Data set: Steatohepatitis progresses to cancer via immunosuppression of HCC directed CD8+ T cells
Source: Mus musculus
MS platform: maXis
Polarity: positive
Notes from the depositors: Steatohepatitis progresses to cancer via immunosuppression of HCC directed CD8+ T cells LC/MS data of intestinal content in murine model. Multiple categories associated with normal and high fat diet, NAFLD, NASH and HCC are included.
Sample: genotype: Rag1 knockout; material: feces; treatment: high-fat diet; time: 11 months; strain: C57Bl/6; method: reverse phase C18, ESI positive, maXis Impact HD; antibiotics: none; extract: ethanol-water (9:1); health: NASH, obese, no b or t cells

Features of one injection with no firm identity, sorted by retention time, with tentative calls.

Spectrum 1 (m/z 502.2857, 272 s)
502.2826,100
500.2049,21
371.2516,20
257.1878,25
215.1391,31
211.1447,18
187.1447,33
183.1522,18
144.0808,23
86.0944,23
By mass alone: 144.0808 C10H10N+. Formula: undetermined. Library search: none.

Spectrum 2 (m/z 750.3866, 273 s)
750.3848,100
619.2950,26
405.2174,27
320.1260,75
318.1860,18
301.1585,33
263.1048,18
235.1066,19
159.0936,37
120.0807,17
C38H52N7O9+; most likely C38H51N7O9 as [M+H]+. No structure assigned. Class: Polypeptides.

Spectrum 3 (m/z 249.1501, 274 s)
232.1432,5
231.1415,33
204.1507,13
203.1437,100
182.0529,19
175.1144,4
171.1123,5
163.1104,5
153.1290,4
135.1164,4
Composition C15H21O3+; not identified further. A better scan would help confirm this.

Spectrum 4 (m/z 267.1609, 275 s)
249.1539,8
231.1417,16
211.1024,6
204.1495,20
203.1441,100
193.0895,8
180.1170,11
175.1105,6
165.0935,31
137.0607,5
Losses from the precursor: CH2O2 + H2O to 203.1441. Tentative composition C15H23O4+. A better scan would help confirm this.

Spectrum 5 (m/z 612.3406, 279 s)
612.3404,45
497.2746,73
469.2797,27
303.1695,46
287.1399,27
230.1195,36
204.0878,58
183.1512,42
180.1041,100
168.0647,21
Tentative composition C32H46N5O7+. A better scan would help confirm this.

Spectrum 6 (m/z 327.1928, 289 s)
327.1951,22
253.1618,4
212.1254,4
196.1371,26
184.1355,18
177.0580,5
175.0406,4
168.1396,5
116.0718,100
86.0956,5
C16H27N2O5+; most likely C16H26N2O5 as [M+H]+. No structure assigned. A better scan would help confirm this.

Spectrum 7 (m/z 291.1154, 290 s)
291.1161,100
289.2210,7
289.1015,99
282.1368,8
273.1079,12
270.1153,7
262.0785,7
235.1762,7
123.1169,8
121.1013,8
Tentative composition C18H15N2O2+. A better scan would help confirm this.

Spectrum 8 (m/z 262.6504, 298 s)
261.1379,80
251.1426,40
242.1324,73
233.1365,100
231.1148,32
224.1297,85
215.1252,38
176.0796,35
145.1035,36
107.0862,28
Formula: undetermined. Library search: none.

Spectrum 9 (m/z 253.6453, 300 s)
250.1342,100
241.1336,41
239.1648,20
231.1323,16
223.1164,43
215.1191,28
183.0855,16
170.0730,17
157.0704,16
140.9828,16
Formula: undetermined. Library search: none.

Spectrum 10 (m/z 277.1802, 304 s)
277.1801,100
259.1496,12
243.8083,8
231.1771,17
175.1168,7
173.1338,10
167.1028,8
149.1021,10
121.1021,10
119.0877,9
Tentative composition C17H25O3+.

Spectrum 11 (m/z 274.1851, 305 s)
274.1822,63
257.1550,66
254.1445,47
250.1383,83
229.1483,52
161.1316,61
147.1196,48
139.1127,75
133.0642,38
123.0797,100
Formula: undetermined. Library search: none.

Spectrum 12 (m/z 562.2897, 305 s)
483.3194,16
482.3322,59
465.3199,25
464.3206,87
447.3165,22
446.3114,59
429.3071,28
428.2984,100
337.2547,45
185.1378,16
Losses from the precursor: SO3 to 482.3322. Tentative composition C27H48NO7S2+.

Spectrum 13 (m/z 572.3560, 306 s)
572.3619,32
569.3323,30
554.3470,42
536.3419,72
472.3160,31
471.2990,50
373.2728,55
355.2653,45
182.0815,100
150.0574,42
Losses from the precursor: H2O to 554.3470. Formula: undetermined. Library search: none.

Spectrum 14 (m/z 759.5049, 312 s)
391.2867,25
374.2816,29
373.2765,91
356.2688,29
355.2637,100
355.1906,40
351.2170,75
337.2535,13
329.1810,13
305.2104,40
Ranked ion formulas (unconfirmed): C42H72NaO10+ (score 0.11, explains 94%). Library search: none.

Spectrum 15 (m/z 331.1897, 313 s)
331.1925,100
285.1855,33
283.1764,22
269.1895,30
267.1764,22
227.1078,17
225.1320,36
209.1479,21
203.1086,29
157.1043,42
Losses from the precursor: CH2O2 to 285.1855. Composition C20H27O4+; not identified further. A better scan would help confirm this.

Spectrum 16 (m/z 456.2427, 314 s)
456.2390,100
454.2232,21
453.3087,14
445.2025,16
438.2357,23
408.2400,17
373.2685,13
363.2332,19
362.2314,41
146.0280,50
Losses from the precursor: CH4S to 408.2400. Formula: undetermined. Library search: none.

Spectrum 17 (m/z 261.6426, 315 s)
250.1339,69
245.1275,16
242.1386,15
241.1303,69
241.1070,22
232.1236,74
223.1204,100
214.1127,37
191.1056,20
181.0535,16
Formula: undetermined. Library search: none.

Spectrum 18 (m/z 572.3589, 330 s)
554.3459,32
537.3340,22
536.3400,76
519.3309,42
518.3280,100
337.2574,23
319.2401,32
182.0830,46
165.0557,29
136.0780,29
Losses from the precursor: 2 H2O to 536.3400, 3 H2O to 518.3280. [M+H]+ of C33H49NO7; a weak lead is Tyr-CA, CC(CCC(=O)NC(Cc1ccc(O)cc1)C(=O)O)C1CCC2C3C(O)CC4CC(O)CCC4(C)C3CC(O)C12C or something close to it.

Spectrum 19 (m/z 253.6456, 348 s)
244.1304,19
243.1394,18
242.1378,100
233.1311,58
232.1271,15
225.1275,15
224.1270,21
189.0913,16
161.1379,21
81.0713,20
Formula: undetermined. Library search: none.

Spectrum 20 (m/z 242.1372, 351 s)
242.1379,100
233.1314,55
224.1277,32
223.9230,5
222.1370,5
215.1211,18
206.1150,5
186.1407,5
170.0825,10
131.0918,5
Losses from the precursor: H2O to 224.1277. By mass alone: 170.0825 C8H12NO3+. Formula: undetermined. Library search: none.

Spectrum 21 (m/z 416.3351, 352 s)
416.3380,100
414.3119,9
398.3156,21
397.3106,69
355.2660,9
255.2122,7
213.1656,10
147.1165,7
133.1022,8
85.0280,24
By mass alone: 133.1022 C10H13+. Formula: undetermined. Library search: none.

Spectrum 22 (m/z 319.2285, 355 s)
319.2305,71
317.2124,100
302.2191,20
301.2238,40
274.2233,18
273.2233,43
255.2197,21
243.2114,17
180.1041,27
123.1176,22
Losses from the precursor: CH2O2 to 273.2233. Composition C20H31O3+; not identified further.

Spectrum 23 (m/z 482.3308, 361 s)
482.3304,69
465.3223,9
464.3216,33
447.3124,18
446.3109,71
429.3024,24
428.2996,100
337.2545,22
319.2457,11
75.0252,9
Losses from the precursor: H2O to 464.3216, 2 H2O to 446.3109, 3 H2O to 428.2996. [M+H]+ of C27H47NO4S; a weak lead is CSCCNC(=O)CCC(C)C1CCC2C3C(O)CC4CC(O)CCC4(C)C3CC(O)C12C or something close to it. Class: Steroids and steroid derivatives.
Possible structures for C27H47NO4S [M+H]+ (probability): CSCCNC(=O)CCC(C)C1CCC2C3C(O)CC4CC(O)CCC4(C)C3CC(O)C12C: 0.41; CSCCNC(=O)CCC(C)C1CCC2C3C(O)C(O)C4CC(O)CCC4(C)C3CCC12C: 0.12; other: 0.47

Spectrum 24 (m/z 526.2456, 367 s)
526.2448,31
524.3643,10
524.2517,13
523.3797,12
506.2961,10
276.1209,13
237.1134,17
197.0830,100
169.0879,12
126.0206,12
By mass alone: 169.0879 C9H13O3+. Formula: undetermined. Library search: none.

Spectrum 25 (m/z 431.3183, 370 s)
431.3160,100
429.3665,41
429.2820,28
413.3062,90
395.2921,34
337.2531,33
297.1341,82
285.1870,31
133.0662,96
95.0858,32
Tentative composition C27H43O4+.

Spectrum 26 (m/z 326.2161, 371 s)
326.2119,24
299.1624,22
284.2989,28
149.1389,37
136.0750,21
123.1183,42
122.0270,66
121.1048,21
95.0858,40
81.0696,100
Tentative composition C18H32NO2S+.

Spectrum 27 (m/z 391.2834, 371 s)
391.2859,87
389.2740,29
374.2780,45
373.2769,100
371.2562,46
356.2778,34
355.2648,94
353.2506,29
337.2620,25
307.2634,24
Losses from the precursor: 2 H2O to 355.2648. Tentative composition C24H39O4+.

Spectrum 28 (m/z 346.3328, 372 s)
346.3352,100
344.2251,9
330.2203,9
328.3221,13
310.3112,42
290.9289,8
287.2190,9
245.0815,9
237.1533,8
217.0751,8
Losses from the precursor: H2O to 328.3221, 2 H2O to 310.3112. Composition C20H44NO3+; not identified further.

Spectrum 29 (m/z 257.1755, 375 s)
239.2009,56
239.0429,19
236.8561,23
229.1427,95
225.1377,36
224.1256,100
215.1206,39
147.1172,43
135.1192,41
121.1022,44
Tentative composition C14H25O4+. A better scan would help confirm this. Much of the strong signal is not assigned to this ion.

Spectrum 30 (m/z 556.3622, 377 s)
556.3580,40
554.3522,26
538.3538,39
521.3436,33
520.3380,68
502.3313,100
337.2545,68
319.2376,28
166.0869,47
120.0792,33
Losses from the precursor: H2O to 538.3538, 3 H2O to 502.3313. Likely Phe-CA, CC(CCC(=O)NC(Cc1ccccc1)C(=O)O)C1CCC2C3C(O)CC4CC(O)CCC4(C)C3CC(O)C12C or a close isomer (C33H49NO6, [M+H]+). Class: Steroids and steroid derivatives.
Possible structures for C33H49NO6 [M+H]+ (probability): Phe-CA, CC(CCC(=O)NC(Cc1ccccc1)C(=O)O)C1CCC2C3C(O)CC4CC(O)CCC4(C)C3CC(O)C12C: 0.41; other: 0.59

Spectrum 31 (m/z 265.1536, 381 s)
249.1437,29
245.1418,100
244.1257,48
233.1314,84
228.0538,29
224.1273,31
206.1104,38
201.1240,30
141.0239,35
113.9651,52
Formula: undetermined. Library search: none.

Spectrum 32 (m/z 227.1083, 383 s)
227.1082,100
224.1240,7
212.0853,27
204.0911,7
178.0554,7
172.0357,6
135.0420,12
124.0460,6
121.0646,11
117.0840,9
Tentative composition C15H15O2+.

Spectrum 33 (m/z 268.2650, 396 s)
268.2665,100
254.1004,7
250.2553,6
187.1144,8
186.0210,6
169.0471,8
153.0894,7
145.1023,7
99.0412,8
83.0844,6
Losses from the precursor: H2O to 250.2553. Composition C17H34NO+; not identified further. A better scan would help confirm this.

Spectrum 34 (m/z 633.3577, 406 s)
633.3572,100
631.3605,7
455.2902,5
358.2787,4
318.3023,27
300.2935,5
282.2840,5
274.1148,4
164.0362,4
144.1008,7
Formula: undetermined. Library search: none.
